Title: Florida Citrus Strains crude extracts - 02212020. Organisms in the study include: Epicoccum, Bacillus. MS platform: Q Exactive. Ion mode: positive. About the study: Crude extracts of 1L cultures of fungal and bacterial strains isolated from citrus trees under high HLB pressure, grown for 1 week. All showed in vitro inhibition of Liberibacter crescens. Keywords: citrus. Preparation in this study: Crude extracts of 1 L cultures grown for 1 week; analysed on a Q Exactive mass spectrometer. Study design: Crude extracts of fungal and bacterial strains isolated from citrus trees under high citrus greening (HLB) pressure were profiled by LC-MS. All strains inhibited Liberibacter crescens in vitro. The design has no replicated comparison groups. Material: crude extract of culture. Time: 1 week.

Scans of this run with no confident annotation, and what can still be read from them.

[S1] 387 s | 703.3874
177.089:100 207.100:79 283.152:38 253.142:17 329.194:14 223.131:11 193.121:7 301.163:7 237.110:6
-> Unknown.

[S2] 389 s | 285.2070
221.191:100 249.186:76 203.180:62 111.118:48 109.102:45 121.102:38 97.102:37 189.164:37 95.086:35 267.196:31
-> Neutral losses: H2O to 267.196, 2 H2O to 249.186, CH2O2 + H2O to 221.191. By mass alone: 121.102 C9H13+, 111.118 C8H15+, 109.102 C8H13+, 97.102 C7H13+, 95.086 C7H11+.

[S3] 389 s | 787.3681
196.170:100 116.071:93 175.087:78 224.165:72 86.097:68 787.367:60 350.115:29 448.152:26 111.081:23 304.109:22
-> By mass alone: 116.071 C5H10NO2+, 111.081 C7H11O+, 86.097 C5H12N+. Possible markers: 86.097 (leucine or isoleucine immonium).

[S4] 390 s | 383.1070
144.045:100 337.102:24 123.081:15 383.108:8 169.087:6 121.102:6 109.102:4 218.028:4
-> Best ion formula, uncertain: C20H19N2O4S+.
Peak assignments: 109.102 C8H13+; 121.102 C9H13+; 123.081 C8H11O+; 144.045 C9H6NO+; 169.087 C9H13O3+; 218.028 C11H8NO2S+; 337.102 C19H17N2O2S+ (loss of CH2O2); 383.108 C20H19N2O4S+ (precursor)

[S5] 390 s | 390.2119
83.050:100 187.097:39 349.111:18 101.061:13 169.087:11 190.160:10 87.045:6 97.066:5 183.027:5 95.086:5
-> By mass alone: 101.061 C5H9O2+, 97.066 C6H9O+, 87.045 C4H7O2+, 83.050 C5H7O+.

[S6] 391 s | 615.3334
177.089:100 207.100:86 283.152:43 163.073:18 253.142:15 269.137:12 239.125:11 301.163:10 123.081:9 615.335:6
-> By mass alone: 123.081 C8H11O+.

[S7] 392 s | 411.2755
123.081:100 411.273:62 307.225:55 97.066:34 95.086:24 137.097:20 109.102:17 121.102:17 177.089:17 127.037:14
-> By mass alone: 137.097 C9H13O+, 123.081 C8H11O+, 121.102 C9H13+, 109.102 C8H13+, 97.066 C6H9O+, 95.086 C7H11+.

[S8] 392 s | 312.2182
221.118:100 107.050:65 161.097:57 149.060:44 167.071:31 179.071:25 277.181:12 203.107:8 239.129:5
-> Best ion formula, uncertain: C17H30NO4+.
Peak assignments: 107.050 C7H7O+; 149.060 C9H9O2+; 161.097 C11H13O+; 167.071 C9H11O3+; 239.129 C13H19O4+ (loss of C4H11N); 277.181 C17H25O3+ (loss of H2O + NH3)

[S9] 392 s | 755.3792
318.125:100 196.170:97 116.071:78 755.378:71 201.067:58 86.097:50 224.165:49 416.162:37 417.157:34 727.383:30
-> Neutral losses: CO to 727.383. By mass alone: 116.071 C5H10NO2+, 86.097 C5H12N+. Possible markers: 86.097 (leucine or isoleucine immonium).

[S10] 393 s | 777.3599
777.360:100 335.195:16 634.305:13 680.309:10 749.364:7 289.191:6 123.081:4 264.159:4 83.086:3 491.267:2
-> Neutral losses: CO to 749.364. By mass alone: 123.081 C8H11O+, 83.086 C6H11+.

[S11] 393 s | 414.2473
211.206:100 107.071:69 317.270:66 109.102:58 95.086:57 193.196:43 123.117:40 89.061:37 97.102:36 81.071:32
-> By mass alone: 123.117 C9H15+, 109.102 C8H13+, 107.071 C4H11O3+, 97.102 C7H13+, 95.086 C7H11+, 89.061 C4H9O2+, 81.071 C6H9+. Possible markers: 89.061 (polyethylene glycol unit). Tentative formulas, best first: C19H37NNaO7+ (100% of fragment height).

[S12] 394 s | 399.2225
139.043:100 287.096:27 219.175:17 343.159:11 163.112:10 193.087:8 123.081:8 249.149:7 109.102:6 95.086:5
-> By mass alone: 163.112 C11H15O+, 123.081 C8H11O+, 109.102 C8H13+. Tentative formulas, best first: C21H35O5S+ (100% of fragment height).

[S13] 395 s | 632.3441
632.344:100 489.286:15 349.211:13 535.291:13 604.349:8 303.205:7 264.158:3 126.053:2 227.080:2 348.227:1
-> Best ion formula, uncertain: C33H47N5NaO6+.
Peak assignments: 126.053 C4H9NNaO2+; 227.080 C11H12N2NaO2+; 489.286 C27H38N4NaO3+; 535.291 C28H40N4NaO5+ (loss of C5H7NO); 604.349 C32H47N5NaO5+ (loss of CO); 632.344 C33H47N5NaO6+ (precursor)

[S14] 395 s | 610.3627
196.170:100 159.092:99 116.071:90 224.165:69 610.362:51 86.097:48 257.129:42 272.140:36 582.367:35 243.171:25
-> Ion C33H48N5O6+, likely [M+H]+ of C33H47N5O6; structure open.
Peak assignments: 86.097 C5H12N+; 116.071 C5H10NO2+; 159.092 C10H11N2+; 196.170 C12H22NO+; 224.165 C13H22NO2+; 243.171 C12H23N2O3+; 257.129 C15H17N2O2+; 272.140 C15H18N3O2+; 582.367 C32H48N5O5+ (loss of CO); 610.362 C33H48N5O6+ (precursor)

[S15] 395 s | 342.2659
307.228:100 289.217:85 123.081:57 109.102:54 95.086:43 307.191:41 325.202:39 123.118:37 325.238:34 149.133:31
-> Best ion formula, uncertain: C19H36NO4+.
Peak assignments: 95.086 C7H11+; 109.102 C8H13+; 123.081 C8H11O+; 123.118 C9H15+; 149.133 C11H17+; 289.217 C19H29O2+ (loss of 2 H2O + NH3); 307.228 C19H31O3+ (loss of H2O + NH3); 325.238 C19H33O4+ (loss of NH3)

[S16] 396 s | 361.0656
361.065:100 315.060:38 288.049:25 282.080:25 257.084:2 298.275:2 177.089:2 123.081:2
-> Ion C20H13N2O3S+, likely [M+H]+ of C20H12N2O3S; structure open.
Peak assignments: 282.080 C19H10N2O+•; 288.049 C18H10NOS+ (loss of C2H3NO2); 315.060 C19H11N2OS+ (loss of CH2O2); 361.065 C20H13N2O3S+ (precursor)
Possible structures for C20H12N2O3S [M+H]+ (probability): N#Cc1c(O)c2c(-c3ccc(-c4ccccc4O)cc3)csc2[nH]c1=O, p=14%; O=C(O)c1cc2c([nH]c3ccccc32)c(-c2cc3ccc(O)cc3s2)n1 (in silico), p=4%; not listed, p=82%

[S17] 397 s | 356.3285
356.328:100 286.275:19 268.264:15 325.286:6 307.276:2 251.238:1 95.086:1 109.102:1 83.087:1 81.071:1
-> Ion C20H42N3O2+, likely [M+H]+ of C20H41N3O2; structure open.
Peak assignments: 81.071 C6H9+; 83.087 C6H11+; 95.086 C7H11+; 109.102 C8H13+; 251.238 C17H31O+; 268.264 C17H34NO+ (loss of C3H8N2O); 286.275 C17H36NO2+ (loss of C3H6N2); 307.276 C19H35N2O+ (loss of CH7NO); 325.286 C19H37N2O2+ (loss of CH5N); 356.328 C20H42N3O2+ (precursor)

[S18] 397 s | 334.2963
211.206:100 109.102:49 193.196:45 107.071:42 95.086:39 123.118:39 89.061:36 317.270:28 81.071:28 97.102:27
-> Best ion formula, uncertain: C18H40NO4+.
Peak assignments: 81.071 C6H9+; 95.086 C7H11+; 97.102 C7H13+; 107.071 C4H11O3+; 109.102 C8H13+; 123.118 C9H15+; 317.270 C18H37O4+ (loss of NH3)

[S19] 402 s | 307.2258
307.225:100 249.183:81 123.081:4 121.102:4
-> Ion C17H32NaO3+, likely [M+Na]+ of C17H32O3; structure open.
Peak assignments: 121.102 C9H13+; 123.081 C8H11O+; 249.183 C14H26NaO2+ (loss of C3H6O); 307.225 C17H32NaO3+ (precursor)

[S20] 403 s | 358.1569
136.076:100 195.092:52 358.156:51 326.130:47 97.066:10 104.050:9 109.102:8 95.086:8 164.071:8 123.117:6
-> Best ion formula, uncertain: C22H20N3O2+.
Peak assignments: 95.086 C7H11+; 97.066 C6H9O+; 104.050 C7H6N+; 109.102 C8H13+; 136.076 C8H10NO+; 164.071 C9H10NO2+; 195.092 C13H11N2+; 326.130 C21H16N3O+ (loss of CH4O); 358.156 C22H20N3O2+ (precursor)

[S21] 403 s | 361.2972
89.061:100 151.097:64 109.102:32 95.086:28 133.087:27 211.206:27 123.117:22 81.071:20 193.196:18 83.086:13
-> By mass alone: 133.087 C6H13O3+, 123.117 C9H15+, 109.102 C8H13+, 95.086 C7H11+, 89.061 C4H9O2+, 83.086 C6H11+, 81.071 C6H9+. Possible markers: 133.087 (polyethylene glycol unit), 89.061 (polyethylene glycol unit). Tentative formulas, best first: C20H41O5+ (87% of fragment height).

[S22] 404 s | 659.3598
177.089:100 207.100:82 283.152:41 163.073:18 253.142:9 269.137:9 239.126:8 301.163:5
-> Tentative formulas, best first: C38H52NaO8+ (100% of fragment height).

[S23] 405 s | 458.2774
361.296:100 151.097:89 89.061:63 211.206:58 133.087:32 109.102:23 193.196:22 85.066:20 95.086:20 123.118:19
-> By mass alone: 151.097 C6H15O4+, 133.087 C6H13O3+, 123.118 C9H15+, 109.102 C8H13+, 95.086 C7H11+, 89.061 C4H9O2+, 85.066 C5H9O+. Possible markers: 133.087 (polyethylene glycol unit), 89.061 (polyethylene glycol unit).

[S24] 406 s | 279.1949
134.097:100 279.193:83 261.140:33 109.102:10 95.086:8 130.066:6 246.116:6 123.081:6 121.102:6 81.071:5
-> The ion is C15H28NaO3+. This ion alone may not settle the call. Some main peaks are unassigned, so the spectrum may be mixed.

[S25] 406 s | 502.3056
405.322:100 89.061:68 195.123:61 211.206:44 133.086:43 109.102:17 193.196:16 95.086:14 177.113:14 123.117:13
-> By mass alone: 133.086 C6H13O3+, 123.117 C9H15+, 109.102 C8H13+, 95.086 C7H11+, 89.061 C4H9O2+. Possible markers: 133.086 (polyethylene glycol unit), 89.061 (polyethylene glycol unit).

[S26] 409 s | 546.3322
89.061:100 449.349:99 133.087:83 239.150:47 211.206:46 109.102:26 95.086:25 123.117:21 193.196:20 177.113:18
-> By mass alone: 133.087 C6H13O3+, 123.117 C9H15+, 109.102 C8H13+, 95.086 C7H11+, 89.061 C4H9O2+. Possible markers: 133.087 (polyethylene glycol unit), 89.061 (polyethylene glycol unit).

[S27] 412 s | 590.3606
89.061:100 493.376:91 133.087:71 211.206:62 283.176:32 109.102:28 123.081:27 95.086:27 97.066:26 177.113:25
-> By mass alone: 133.087 C6H13O3+, 123.081 C8H11O+, 109.102 C8H13+, 97.066 C6H9O+, 95.086 C7H11+, 89.061 C4H9O2+. Possible markers: 133.087 (polyethylene glycol unit), 89.061 (polyethylene glycol unit).

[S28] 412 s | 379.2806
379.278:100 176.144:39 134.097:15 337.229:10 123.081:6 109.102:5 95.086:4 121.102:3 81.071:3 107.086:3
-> By mass alone: 134.097 C9H12N+, 123.081 C8H11O+, 121.102 C9H13+, 109.102 C8H13+, 107.086 C8H11+, 95.086 C7H11+, 81.071 C6H9+. Tentative formulas, best first: C18H39N2O6+ (81% of fragment height).

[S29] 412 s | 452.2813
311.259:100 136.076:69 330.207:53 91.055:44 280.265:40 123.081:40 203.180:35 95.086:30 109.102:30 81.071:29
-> Best ion formula, uncertain: C28H38NO4+.
Peak assignments: 81.071 C6H9+; 91.055 C7H7+; 95.086 C7H11+; 109.102 C8H13+; 123.081 C8H11O+; 136.076 C8H10NO+; 203.180 C15H23+; 330.207 C20H28NO3+

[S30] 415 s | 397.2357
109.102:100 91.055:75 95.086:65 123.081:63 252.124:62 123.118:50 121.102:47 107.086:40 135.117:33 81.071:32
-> By mass alone: 135.117 C10H15+, 123.118 C9H15+, 123.081 C8H11O+, 121.102 C9H13+, 109.102 C8H13+, 107.086 C8H11+, 95.086 C7H11+, 91.055 C7H7+, 81.071 C6H9+. Possible markers: 91.055 (benzyl or tropylium). Tentative formulas, best first: C20H33N2O6+ (88% of fragment height).

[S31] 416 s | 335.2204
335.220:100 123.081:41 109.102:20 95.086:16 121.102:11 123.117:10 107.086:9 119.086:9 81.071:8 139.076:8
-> Ion C18H32NaO4+, likely [M+Na]+ of C18H32O4; structure open. A better scan would help confirm this.
Peak assignments: 81.071 C6H9+; 95.086 C7H11+; 107.086 C8H11+; 109.102 C8H13+; 119.086 C9H11+; 121.102 C9H13+; 123.081 C8H11O+; 123.117 C9H15+; 139.076 C8H11O2+; 335.220 C18H32NaO4+ (precursor)

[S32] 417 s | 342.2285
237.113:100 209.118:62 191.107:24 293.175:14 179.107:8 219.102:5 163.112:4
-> Ion C18H32NO5+, likely [M+NH4]+ of C18H28O5; structure open. Some main peaks are unassigned, so the spectrum may be mixed.

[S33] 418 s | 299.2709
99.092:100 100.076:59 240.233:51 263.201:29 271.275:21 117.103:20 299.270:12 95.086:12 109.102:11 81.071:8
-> Ion C17H35N2O2+, likely [M+H]+ of C17H34N2O2; structure open.
Peak assignments: 81.071 C6H9+; 95.086 C7H11+; 99.092 C5H11N2+; 100.076 C5H10NO+; 109.102 C8H13+; 117.103 C5H13N2O+; 240.233 C15H30NO+ (loss of C2H5NO); 271.275 C16H35N2O+ (loss of CO); 299.270 C17H35N2O2+ (precursor)

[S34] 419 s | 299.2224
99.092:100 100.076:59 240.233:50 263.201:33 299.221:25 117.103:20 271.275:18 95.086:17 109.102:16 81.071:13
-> The ion is C17H31O4+. A better scan would help confirm this. Some main peaks are unassigned, so the spectrum may be mixed.
